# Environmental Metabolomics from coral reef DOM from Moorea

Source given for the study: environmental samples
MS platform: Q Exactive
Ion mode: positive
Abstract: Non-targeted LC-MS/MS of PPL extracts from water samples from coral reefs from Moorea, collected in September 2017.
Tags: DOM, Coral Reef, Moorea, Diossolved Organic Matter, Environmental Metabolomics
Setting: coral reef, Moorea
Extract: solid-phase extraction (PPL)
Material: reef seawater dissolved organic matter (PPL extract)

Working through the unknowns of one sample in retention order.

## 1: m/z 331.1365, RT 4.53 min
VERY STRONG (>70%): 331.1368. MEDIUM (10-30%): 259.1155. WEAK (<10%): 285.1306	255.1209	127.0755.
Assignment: Tentative composition C13H24NaO8+.
Ranked candidates for C13H24O8 [M+Na]+: 0.18 COC(=O)CCOCCOCCOCCOCCC(=O)O; 0.82 none of these
Peaks: 127.0755 = C7H11O2+; 255.1209 = C11H20NaO5+ (loss of C2H4O3); 259.1155 = C10H20NaO6+ (loss of C3H4O2); 285.1306 = C12H22NaO6+ (loss of CH2O2); 331.1368 = C13H24NaO8+ (precursor)

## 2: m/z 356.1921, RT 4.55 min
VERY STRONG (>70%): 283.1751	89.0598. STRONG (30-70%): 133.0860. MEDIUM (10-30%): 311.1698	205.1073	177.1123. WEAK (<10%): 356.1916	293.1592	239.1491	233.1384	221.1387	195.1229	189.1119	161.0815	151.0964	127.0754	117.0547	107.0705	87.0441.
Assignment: Tentative composition C14H30NO9+. This scan alone may not settle the call.
Ranked candidates for C14H26O9 [M+NH4]+: 0.10 O=C(O)CCOCCOCCOCCOCCOCCC(=O)O; 0.90 none of these
Peaks: 89.0598 = C4H9O2+; 117.0547 = C5H9O3+; 195.1229 = C8H19O5+; 205.1073 = C9H17O5+; 239.1491 = C10H23O6+; 283.1751 = C12H27O7+ (loss of C2H3NO2); 311.1698 = C13H27O8+ (loss of CH3NO); 356.1916 = C14H30NO9+ (precursor)

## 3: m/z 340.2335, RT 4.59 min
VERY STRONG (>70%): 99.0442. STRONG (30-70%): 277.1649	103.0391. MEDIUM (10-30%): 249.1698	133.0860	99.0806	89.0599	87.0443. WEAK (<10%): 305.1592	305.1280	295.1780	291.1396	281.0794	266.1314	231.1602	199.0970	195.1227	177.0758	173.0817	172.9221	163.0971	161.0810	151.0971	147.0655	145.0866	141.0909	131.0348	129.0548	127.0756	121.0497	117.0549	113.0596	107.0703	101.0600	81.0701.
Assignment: Tentative composition C15H34NO7+.
Ranked candidates for C15H30O7 [M+NH4]+: 0.20 CC(C)(C)OC(=O)CCOCCOCCOCCOCCO; 0.80 none of these
Peaks: 87.0443 = C4H7O2+; 89.0599 = C4H9O2+; 99.0442 = C5H7O2+; 99.0806 = C6H11O+; 103.0391 = C4H7O3+; 127.0756 = C7H11O2+; 129.0548 = C6H9O3+; 151.0971 = C6H15O4+; 163.0971 = C7H15O4+; 249.1698 = C12H25O5+ (loss of C3H9NO2); 277.1649 = C13H25O6+ (loss of C2H9NO)

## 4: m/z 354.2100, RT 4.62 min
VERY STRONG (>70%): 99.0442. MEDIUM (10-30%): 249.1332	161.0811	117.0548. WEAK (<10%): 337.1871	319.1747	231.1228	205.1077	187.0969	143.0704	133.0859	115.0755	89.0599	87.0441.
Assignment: Tentative formulas, best first: C19H32NO3S+ (63% of fragment height). The first would be C19H31NO3S as [M+H]+. If C19H32NO3S+: peaks explained: 143.0704 C7H11O3+, 117.0548 C5H9O3+, 99.0442 C5H7O2+.

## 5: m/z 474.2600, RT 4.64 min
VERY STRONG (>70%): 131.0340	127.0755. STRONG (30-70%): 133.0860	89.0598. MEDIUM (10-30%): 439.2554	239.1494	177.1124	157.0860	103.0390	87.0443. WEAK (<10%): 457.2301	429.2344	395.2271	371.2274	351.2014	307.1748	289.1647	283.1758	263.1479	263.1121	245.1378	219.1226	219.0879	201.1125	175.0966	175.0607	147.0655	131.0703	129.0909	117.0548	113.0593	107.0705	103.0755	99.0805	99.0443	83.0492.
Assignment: By mass alone: 157.0860 C8H13O3+, 131.0340 C5H7O4+, 127.0755 C7H11O2+, 117.0548 C5H9O3+, 103.0390 C4H7O3+, 99.0443 C5H7O2+, 89.0598 C4H9O2+, 87.0443 C4H7O2+. Tentative formulas, best first: C21H42NNaO7P+ (97% of fragment height).

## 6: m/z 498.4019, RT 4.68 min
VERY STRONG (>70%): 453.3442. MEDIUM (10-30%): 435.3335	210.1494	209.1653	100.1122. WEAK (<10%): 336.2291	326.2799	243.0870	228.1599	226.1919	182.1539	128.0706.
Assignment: Tentative composition C25H56NO8+. The call may need more than this one scan.
Ranked candidates for C25H52O8 [M+NH4]+: 0.29 CCCCCCCCCCCOCCOCCOCCOCCOCCOCCOCCO; 0.71 none of these
Peaks: 210.1494 = C12H20NO2+; 435.3335 = C23H47O7+ (loss of C2H9NO); 453.3442 = C23H49O8+ (loss of C2H7N)

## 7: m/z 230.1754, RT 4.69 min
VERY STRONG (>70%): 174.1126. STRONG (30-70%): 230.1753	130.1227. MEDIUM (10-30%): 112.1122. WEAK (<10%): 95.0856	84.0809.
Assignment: Likely Icaridin, CCC(C)OC(=O)N1CCCCC1CCO (C12H23NO3, [M+H]+). Likely class: Piperidines.
Ranked candidates for C12H23NO3 [M+H]+: 0.81 Icaridin, CCC(C)OC(=O)N1CCCCC1CCO; 0.19 none of these
Peaks: 112.1122 = C7H14N+; 130.1227 = C7H16NO+ (*N1CCCCC1CCO); 174.1126 = C8H16NO3+ (*OC(=O)N1CCCCC1CCO); 230.1753 = C12H24NO3+ (precursor)

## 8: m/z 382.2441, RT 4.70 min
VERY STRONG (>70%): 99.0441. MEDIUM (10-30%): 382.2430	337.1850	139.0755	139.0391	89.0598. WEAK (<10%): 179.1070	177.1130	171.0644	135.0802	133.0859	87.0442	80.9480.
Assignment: Tentative composition C17H36NO8+. Another ion of the same compound would help confirm this.
Peaks: 89.0598 = C4H9O2+; 99.0441 = C5H7O2+; 139.0391 = C7H7O3+; 139.0755 = C8H11O2+; 337.1850 = C15H29O8+ (loss of C2H7N); 382.2430 = C17H36NO8+ (precursor)

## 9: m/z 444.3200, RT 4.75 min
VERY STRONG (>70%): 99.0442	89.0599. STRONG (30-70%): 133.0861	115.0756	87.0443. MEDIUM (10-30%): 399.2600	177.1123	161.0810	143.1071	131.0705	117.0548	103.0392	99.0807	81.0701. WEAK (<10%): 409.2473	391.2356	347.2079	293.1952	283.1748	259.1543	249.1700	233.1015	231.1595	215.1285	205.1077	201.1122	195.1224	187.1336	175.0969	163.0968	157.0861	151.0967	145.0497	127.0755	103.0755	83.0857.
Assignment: By mass alone: 161.0810 C7H13O4+, 157.0861 C8H13O3+, 151.0967 C6H15O4+, 143.1071 C8H15O2+, 131.0705 C6H11O3+, 127.0755 C7H11O2+, 117.0548 C5H9O3+, 115.0756 C6H11O2+, 103.0755 C5H11O2+, 103.0392 C4H7O3+, 99.0807 C6H11O+, 99.0442 C5H7O2+, 89.0599 C4H9O2+, 87.0443 C4H7O2+, 81.0701 C6H9+.

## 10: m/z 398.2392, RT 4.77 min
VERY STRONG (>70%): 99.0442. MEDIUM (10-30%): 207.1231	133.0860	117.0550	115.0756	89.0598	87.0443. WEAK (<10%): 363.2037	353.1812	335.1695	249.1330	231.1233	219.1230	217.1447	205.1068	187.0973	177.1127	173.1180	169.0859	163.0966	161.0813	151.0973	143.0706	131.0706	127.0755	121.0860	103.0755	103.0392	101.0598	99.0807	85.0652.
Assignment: Tentative composition C17H36NO9+.
Peaks: 87.0443 = C4H7O2+; 89.0598 = C4H9O2+; 99.0442 = C5H7O2+; 103.0392 = C4H7O3+; 115.0756 = C6H11O2+; 117.0550 = C5H9O3+; 121.0860 = C5H13O3+; 131.0706 = C6H11O3+; 161.0813 = C7H13O4+; 169.0859 = C9H13O3+; 187.0973 = C9H15O4+; 207.1231 = C9H19O5+; 249.1330 = C11H21O6+

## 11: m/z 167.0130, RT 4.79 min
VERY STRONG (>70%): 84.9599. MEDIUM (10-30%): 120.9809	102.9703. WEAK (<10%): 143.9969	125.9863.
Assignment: Likely inorganic or metal-containing ion.

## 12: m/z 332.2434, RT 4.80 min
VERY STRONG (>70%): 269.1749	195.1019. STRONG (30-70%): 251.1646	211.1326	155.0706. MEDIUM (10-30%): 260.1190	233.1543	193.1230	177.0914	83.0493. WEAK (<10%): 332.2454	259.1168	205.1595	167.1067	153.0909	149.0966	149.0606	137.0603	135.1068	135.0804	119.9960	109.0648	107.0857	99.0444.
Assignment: C17H34NO5+; most likely C17H30O5 as [M+NH4]+. No structure assigned.
Peaks: 83.0493 = C5H7O+; 107.0857 = C8H11+; 109.0648 = C7H9O+; 135.0804 = C9H11O+; 137.0603 = C8H9O2+; 149.0606 = C9H9O2+; 149.0966 = C10H13O+; 155.0706 = C8H11O3+; 167.1067 = C10H15O2+; 177.0914 = C11H13O2+; 205.1595 = C14H21O+; 233.1543 = C15H21O2+ (loss of C2H13NO3); 251.1646 = C15H23O3+ (loss of C2H11NO2); 269.1749 = C15H25O4+ (loss of C2H9NO); 332.2454 = C17H34NO5+ (precursor)

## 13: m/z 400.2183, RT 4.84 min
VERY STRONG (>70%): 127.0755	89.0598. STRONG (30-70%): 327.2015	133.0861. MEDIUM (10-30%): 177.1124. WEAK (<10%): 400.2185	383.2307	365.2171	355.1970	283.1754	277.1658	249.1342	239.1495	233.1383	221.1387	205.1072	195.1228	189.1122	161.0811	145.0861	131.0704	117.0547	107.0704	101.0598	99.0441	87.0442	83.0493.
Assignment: C16H34NO10+; most likely C16H30O10 as [M+NH4]+. No structure assigned. This scan alone may not settle the call.
Ranked candidates for C16H30O10 [M+NH4]+: 0.05 COC(=O)COCCOCCOCCOCCOCCOCC(=O)OC; 0.05 O=C(O)CCOCCOCCOCCOCCOCCOCCC(=O)O; 0.90 none of these
Peaks: 89.0598 = C4H9O2+; 101.0598 = C5H9O2+; 117.0547 = C5H9O3+; 127.0755 = C7H11O2+; 145.0861 = C7H13O3+; 189.1122 = C9H17O4+; 205.1072 = C9H17O5+; 239.1495 = C10H23O6+; 327.2015 = C14H31O8+ (loss of C2H3NO2); 355.1970 = C15H31O9+ (loss of CH3NO); 400.2185 = C16H34NO10+ (precursor)

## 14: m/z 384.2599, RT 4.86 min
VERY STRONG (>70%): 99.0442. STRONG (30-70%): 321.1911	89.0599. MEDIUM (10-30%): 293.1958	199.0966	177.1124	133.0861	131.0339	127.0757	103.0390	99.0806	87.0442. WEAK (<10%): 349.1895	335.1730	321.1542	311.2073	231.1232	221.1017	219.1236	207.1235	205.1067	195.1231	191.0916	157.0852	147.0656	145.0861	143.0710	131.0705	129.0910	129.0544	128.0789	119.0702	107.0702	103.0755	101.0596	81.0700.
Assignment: Tentative composition C17H38NO8+.
Peaks: 81.0700 = C6H9+; 87.0442 = C4H7O2+; 89.0599 = C4H9O2+; 99.0442 = C5H7O2+; 99.0806 = C6H11O+; 103.0390 = C4H7O3+; 127.0757 = C7H11O2+; 131.0339 = C5H7O4+; 145.0861 = C7H13O3+; 147.0656 = C6H11O4+; 195.1231 = C8H19O5+; 199.0966 = C10H15O4+; 205.1067 = C9H17O5+; 293.1958 = C14H29O6+ (loss of C3H9NO2); 311.2073 = C14H31O7+ (loss of C3H7NO); 321.1911 = C15H29O7+ (loss of C2H9NO)

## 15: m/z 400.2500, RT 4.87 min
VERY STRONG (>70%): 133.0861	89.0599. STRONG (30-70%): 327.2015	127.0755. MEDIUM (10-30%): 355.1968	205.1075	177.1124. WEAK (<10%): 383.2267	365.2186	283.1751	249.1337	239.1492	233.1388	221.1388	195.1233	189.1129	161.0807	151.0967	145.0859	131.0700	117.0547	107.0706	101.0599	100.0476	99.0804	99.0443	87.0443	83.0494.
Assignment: By mass alone: 127.0755 C7H11O2+, 117.0547 C5H9O3+, 99.0443 C5H7O2+, 89.0599 C4H9O2+, 87.0443 C4H7O2+.

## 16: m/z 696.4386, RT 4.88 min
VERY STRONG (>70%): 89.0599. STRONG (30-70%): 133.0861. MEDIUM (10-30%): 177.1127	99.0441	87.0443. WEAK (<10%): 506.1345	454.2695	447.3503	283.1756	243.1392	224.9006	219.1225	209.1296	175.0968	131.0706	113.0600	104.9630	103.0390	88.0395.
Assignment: Likely HO-PEG15-OH, OCCOCCOCCOCCOCCOCCOCCOCCOCCOCCOCCOCCOCCOCCOCCO (C30H62O16, [M+NH4]+).
Ranked candidates for C30H62O16 [M+NH4]+: 0.88 HO-PEG15-OH, OCCOCCOCCOCCOCCOCCOCCOCCOCCOCCOCCOCCOCCOCCOCCO; 0.12 none of these
Peaks: 87.0443 = C4H7O2+; 89.0599 = C4H9O2+ (*CCOCCO); 99.0441 = C5H7O2+; 131.0706 = C6H11O3+
